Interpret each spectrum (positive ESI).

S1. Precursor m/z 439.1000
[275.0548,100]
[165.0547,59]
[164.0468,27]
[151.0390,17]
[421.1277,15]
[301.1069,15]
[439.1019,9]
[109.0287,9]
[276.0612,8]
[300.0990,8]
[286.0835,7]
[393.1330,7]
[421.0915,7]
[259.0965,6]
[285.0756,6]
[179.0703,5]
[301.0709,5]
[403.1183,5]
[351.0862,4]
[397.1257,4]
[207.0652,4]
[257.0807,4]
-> Likely formula C23H18O9 ([M+H]+, ion C23H19O9+). Estimated probability 0.82. tR 33.4 min.
Assigned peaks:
  439.1019: precursor
  421.0915: C23H17O8+ loss of H2O
  351.0862: C20H15O6+ loss of C3H4O3
  301.0709: C16H13O6+
  285.0756: C16H13O5+
  275.0548: C14H11O6+
  259.0965: C15H15O4+
  179.0703: C10H11O3+
  165.0547: C9H9O3+
  164.0468: C9H8O3+•
  151.0390: C8H7O3+
  109.0287: C6H5O2+

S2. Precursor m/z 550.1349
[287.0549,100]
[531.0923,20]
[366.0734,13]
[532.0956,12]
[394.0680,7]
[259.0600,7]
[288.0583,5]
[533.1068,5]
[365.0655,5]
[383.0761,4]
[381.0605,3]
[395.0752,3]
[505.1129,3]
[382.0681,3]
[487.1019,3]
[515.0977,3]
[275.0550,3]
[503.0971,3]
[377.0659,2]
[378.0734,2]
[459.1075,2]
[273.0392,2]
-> Formula candidates: C28H24NO11+, score 0.66. Under C28H24NO11+: peaks explained: 365.0655 C20H13O7+, 287.0549 C15H11O6+, 259.0600 C14H11O5+. tR 33.4 min.

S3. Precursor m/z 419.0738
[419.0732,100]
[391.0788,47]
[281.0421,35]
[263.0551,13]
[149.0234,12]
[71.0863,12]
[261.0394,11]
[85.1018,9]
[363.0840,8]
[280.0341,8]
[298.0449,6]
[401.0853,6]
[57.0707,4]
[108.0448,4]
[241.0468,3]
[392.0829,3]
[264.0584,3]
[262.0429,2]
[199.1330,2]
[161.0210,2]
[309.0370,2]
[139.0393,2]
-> Likely formula C21H16O8 ([M+Na]+, ion C21H16NaO8+). This ion alone may not settle the call. Estimated probability 0.85. tR 33.6 min.
Assigned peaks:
  419.0732: precursor
  391.0788: C20H16NaO7+ loss of CO
  363.0840: C19H16NaO6+ loss of C2O2
  309.0370: C15H10NaO6+
  298.0449: C14H11NaO6+•
  281.0421: C14H10NaO5+
  280.0341: C14H9NaO5+•
  263.0551: C13H11O6+
  261.0394: C13H9O6+
  241.0468: C12H10NaO4+
  161.0210: C7H6NaO3+
  149.0234: C8H5O3+
  139.0393: C7H7O3+

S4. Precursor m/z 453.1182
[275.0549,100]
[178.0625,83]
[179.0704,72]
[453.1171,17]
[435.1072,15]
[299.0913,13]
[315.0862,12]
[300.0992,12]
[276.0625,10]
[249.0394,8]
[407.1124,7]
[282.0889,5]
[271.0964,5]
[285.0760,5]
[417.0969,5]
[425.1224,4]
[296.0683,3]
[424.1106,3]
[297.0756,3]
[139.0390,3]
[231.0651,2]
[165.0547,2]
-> Likely formula C24H20O9 ([M+H]+, ion C24H21O9+). Estimated probability 0.88. tR 33.6 min.
Assigned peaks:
  453.1171: precursor
  435.1072: C24H19O8+ loss of H2O
  417.0969: C24H17O7+ loss of 2 H2O
  407.1124: C23H19O7+ loss of CH2O2
  315.0862: C17H15O6+
  300.0992: C17H16O5+•
  299.0913: C17H15O5+
  285.0760: C16H13O5+
  275.0549: C14H11O6+
  271.0964: C16H15O4+
  249.0394: C12H9O6+
  179.0704: C10H11O3+
  178.0625: C10H10O3+•

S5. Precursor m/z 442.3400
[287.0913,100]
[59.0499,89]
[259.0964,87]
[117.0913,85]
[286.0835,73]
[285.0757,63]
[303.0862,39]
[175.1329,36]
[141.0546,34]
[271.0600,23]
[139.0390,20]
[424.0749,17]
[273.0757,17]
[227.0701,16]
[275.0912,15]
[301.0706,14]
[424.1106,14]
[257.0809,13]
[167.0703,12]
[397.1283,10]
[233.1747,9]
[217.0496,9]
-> Fragments with one fitting formula: 117.0913 C6H13O2+, 59.0499 C3H7O+. tR 33.6 min.

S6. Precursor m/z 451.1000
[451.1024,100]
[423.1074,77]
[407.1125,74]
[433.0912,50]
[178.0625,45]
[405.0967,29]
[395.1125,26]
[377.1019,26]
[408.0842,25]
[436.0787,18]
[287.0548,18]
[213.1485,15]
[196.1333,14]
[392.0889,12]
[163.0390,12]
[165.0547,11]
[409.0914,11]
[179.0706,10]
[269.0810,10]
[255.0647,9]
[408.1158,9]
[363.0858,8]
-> Formula candidates: C17H24O12P+, score 0.81. Top candidate: [M+H]+ of C17H23O12P. Under C17H24O12P+: peaks explained: 433.0912 C17H22O11P+, 423.1074 C16H24O11P+, 409.0914 C15H22O11P+, 407.1125 C16H24O10P+, 405.0967 C16H22O10P+, 395.1125 C15H24O10P+, 377.1019 C15H22O9P+, 363.0858 C14H20O9P+, 269.0810 C16H13O4+, 255.0647 C8H16O7P+, 213.1485 C12H21O3+, 179.0706 C10H11O3+, 165.0547 C9H9O3+, 163.0390 C9H7O3+. Precursor loses H2O to 433.0912, CO to 423.1074, CO2 to 407.1125, CH2O2 to 405.0967. tR 33.8 min.

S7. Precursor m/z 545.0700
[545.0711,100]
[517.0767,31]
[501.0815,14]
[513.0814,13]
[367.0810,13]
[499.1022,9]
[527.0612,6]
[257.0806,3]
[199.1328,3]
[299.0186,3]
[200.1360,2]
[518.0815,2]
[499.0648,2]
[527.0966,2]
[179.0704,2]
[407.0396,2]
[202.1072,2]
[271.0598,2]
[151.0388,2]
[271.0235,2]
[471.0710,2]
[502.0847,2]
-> Formula candidates: C22H22ClO14+, score 0.36. Precursor loses H2O to 527.0612, CO to 517.0767, CO2 to 501.0815. tR 33.8 min.

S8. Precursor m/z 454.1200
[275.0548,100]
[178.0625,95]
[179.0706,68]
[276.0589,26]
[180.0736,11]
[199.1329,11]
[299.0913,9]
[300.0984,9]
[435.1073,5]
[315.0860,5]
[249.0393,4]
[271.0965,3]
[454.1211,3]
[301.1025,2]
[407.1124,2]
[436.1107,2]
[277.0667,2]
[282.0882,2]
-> No annotation. tR 33.8 min.

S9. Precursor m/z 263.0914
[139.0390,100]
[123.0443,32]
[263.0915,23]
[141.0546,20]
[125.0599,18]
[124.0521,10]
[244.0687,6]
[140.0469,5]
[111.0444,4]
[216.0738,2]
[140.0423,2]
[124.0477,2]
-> Tentatively violaceol-II, Cc1cc(O)c(Oc2cc(C)cc(O)c2O)c(O)c1 or a related isomer (C14H14O5, [M+H]+). Likely class: Benzene and substituted derivatives. Estimated probability 0.70. tR 33.9 min.
Assigned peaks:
  263.0915: precursor
  141.0546: C7H9O3+
  139.0390: C7H7O3+
  125.0599: C7H9O2+
  123.0443: C7H7O2+
  111.0444: C6H7O2+
Structure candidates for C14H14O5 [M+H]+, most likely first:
  violaceol i, Cc1cc(O)c(O)c(Oc2cc(C)cc(O)c2O)c1: 22%
  violaceol-II, Cc1cc(O)c(Oc2cc(C)cc(O)c2O)c(O)c1: 17%
  3-(2,3-dihydroxy-6-methylphenoxy)-4-methylbenzene-1,2-diol, Cc1ccc(O)c(O)c1Oc1c(C)ccc(O)c1O: 5%
  3-(2,3-dihydroxy-4-methylphenoxy)-6-methylbenzene-1,2-diol, Cc1ccc(Oc2ccc(C)c(O)c2O)c(O)c1O: 3%
  not listed: 53%

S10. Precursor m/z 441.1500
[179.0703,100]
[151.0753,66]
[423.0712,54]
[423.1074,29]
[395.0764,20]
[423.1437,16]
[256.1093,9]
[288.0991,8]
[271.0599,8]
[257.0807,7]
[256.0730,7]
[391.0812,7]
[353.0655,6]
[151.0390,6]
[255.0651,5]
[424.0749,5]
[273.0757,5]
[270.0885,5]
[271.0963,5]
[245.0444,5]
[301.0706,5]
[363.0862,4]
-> Reads as calcium adduct ion (CaC13H29N4O10+). Estimated probability 0.54. tR 33.9 min.

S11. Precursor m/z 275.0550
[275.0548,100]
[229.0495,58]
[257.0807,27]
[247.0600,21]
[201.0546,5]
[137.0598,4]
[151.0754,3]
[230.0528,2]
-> Likely formula C14H10O6 ([M+H]+, ion C14H11O6+). Estimated probability 0.87. tR 34.0 min.
Assigned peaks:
  275.0548: precursor
  247.0600: C13H11O5+ loss of CO
  229.0495: C13H9O4+ loss of CH2O2
  201.0546: C12H9O3+ loss of C2H2O3

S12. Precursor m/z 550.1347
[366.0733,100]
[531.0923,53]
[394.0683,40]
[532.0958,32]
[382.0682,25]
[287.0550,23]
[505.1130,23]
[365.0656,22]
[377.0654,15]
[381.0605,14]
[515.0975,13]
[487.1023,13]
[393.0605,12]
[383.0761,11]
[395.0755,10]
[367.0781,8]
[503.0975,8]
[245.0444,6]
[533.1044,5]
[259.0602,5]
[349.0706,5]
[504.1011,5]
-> Tentative composition C28H24NO11+. This ion alone may not settle the call. Estimated probability 0.89. tR 34.0 min.
Assigned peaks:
  515.0975: C28H19O10+ loss of H2O + NH3
  505.1130: C27H21O10+ loss of CH3NO
  503.0975: C27H19O10+ loss of CH5NO
  487.1023: C27H19O9+ loss of CH5NO2
  394.0683: C21H14O8+•
  393.0605: C21H13O8+
  383.0761: C20H15O8+
  382.0682: C20H14O8+•
  381.0605: C20H13O8+
  377.0654: C21H13O7+
  366.0733: C20H14O7+•
  365.0656: C20H13O7+
  349.0706: C20H13O6+
  287.0550: C15H11O6+
  259.0602: C14H11O5+
  245.0444: C13H9O5+

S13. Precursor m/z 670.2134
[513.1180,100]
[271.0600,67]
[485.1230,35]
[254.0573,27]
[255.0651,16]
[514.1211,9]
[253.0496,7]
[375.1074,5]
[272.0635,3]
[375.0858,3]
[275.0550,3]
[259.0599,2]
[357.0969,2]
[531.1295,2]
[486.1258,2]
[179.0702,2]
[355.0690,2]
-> Tentative composition C33H36NO14+. Some main peaks are unassigned, so the spectrum may be mixed. tR 34.0 min.

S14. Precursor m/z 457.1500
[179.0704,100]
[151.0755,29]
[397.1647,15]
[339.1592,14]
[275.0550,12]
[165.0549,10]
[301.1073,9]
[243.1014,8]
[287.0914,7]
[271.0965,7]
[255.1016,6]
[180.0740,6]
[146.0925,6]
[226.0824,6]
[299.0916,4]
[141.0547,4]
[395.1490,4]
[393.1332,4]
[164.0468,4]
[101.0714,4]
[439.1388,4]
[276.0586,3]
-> Tentative composition C24H25O9+. Estimated probability 0.77. tR 34.1 min.
Assigned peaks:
  395.1490: C23H23O6+ loss of CH2O3
  339.1592: C21H23O4+
  301.1073: C17H17O5+
  299.0916: C17H15O5+
  287.0914: C16H15O5+
  275.0550: C14H11O6+
  271.0965: C16H15O4+
  255.1016: C16H15O3+
  243.1014: C15H15O3+
  179.0704: C10H11O3+
  165.0549: C9H9O3+
  151.0755: C9H11O2+
  141.0547: C7H9O3+

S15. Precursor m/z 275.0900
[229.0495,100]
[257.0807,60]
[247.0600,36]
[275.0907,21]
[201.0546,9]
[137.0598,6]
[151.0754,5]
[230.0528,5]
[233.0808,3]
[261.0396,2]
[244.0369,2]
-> Formula candidates: C10H16ClN4O3+, score 0.09. Precursor loses H2O to 257.0807, C2H4 to 247.0600, C2H6O to 229.0495. tR 34.1 min.

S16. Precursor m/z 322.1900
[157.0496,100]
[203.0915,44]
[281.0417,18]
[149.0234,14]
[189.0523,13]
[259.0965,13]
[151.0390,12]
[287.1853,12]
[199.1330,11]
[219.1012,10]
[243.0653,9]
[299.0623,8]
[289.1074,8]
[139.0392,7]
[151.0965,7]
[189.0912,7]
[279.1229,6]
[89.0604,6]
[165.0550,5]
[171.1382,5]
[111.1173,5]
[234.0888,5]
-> Fragments with one fitting formula: 89.0604 C4H9O2+. tR 34.1 min.

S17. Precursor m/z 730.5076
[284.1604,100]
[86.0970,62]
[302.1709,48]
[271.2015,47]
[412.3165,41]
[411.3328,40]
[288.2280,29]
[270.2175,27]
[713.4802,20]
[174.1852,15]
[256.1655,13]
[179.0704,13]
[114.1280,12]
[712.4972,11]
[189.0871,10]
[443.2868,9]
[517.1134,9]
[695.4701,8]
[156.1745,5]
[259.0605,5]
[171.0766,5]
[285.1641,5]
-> Precursor loses H2O to 712.4972. Fragments with one fitting formula: 174.1852 C10H24NO+, 156.1745 C10H22N+, 114.1280 C7H16N+, 86.0970 C5H12N+. tR 34.1 min.

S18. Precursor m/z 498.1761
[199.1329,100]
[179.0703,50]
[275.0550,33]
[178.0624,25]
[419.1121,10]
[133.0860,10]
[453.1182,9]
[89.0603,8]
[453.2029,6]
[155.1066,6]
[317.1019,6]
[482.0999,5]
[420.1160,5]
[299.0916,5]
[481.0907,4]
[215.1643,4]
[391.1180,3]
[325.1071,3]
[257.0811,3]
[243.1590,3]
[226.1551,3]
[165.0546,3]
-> Likely formula C26H24O9 ([M+NH4]+, ion C26H28NO9+). Estimated probability 0.77. tR 34.1 min.
Assigned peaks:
  453.1182: C24H21O9+ loss of C2H7N
  419.1121: C24H19O7+ loss of C2H9NO2
  317.1019: C17H17O6+
  299.0916: C17H15O5+
  275.0550: C14H11O6+
  199.1329: C11H19O3+
  179.0703: C10H11O3+
  178.0624: C10H10O3+•
  155.1066: C9H15O2+
  133.0860: C6H13O3+
  89.0603: C4H9O2+

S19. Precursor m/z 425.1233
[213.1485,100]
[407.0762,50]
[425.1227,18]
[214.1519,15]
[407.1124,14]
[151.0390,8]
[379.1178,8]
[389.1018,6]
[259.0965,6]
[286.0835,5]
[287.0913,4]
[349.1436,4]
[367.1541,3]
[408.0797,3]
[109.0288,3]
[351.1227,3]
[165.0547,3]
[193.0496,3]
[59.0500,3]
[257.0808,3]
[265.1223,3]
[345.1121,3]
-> Likely formula C23H20O8 ([M+H]+, ion C23H21O8+). tR 34.2 min.

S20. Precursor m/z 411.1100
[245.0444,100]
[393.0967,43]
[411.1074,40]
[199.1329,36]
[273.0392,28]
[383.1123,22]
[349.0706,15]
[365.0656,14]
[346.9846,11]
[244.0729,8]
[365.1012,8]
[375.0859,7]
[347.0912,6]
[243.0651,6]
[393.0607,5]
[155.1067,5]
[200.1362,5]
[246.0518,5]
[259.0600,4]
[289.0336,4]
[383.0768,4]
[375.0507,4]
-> Likely formula C22H18O8 ([M+H]+, ion C22H19O8+). Estimated probability 0.77. tR 34.2 min.
Assigned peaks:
  411.1074: precursor
  393.0967: C22H17O7+ loss of H2O
  383.1123: C21H19O7+ loss of CO
  383.0768: C20H15O8+ loss of C2H4
  375.0859: C22H15O6+ loss of 2 H2O
  365.0656: C20H13O7+ loss of C2H6O
  349.0706: C20H13O6+ loss of C2H6O2
  347.0912: C21H15O5+ loss of CH2O2 + H2O
  273.0392: C14H9O6+
  259.0600: C14H11O5+
  245.0444: C13H9O5+
  243.0651: C14H11O4+

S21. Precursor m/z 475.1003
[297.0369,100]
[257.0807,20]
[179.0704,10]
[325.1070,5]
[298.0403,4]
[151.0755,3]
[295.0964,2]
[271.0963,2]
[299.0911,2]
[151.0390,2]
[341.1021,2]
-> Likely formula C24H20O9 ([M+Na]+, ion C24H20NaO9+). This ion alone may not settle the call. Estimated probability 0.75. tR 34.2 min.
Assigned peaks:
  297.0369: C14H10NaO6+
  257.0807: C15H13O4+
  179.0704: C10H11O3+

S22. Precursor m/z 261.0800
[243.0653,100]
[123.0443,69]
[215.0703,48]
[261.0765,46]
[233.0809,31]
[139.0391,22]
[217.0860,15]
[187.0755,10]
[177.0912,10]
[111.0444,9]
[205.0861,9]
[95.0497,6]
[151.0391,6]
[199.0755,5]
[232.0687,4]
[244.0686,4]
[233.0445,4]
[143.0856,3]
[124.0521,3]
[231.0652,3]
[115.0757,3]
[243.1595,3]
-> Reads as calcium adduct ion (CaC13H17O3+). Estimated probability 0.59. tR 34.3 min.

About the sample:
Source: Aspergillus nidulans
Instrument: Q Exactive
Preparation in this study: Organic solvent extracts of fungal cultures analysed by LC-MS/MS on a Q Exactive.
This injection: extract: organic solvent extract; genotype: rpdA knockdown; strain: FGSC A4
Project: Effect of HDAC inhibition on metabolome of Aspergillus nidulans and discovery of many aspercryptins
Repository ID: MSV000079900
